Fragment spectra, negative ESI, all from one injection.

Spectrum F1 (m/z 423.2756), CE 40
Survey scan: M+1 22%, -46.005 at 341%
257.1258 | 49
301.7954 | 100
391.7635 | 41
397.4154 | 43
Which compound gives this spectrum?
Ion formula probably C24H39O6-. Much of the strong signal is not assigned to this ion. Eluted at 2.3 min.

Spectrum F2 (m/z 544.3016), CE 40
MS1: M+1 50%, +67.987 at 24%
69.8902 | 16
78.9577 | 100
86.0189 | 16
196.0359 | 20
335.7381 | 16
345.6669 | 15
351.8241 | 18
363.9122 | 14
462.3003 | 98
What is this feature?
Ion formula probably C31H43O8-. The selected precursor is its M+1 isotope peak. Eluted at 2.1 min.

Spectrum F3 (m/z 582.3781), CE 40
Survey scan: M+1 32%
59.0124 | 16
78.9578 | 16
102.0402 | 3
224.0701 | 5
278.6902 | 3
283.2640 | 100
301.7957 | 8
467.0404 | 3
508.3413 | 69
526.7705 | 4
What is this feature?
A weak lead: LPC 18:0, C26H54NO7P, [M+CH3COO]-. Confidence 0.66. Eluted at 2.5 min.
Peaks:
- m/z 508.3413 C25H51NO7P- loss of C3H6O2
- m/z 283.2640 C18H35O2-

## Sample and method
Organism or sample type: Homo sapiens; Rickettsia parkeri
Mass spectrometer: Thermo Q Exactive HF hybrid Orbitrap
Run details: material: A549 cells; strain: A549; treatment: Rickettsia parkeri infection; time: 4 days
Study: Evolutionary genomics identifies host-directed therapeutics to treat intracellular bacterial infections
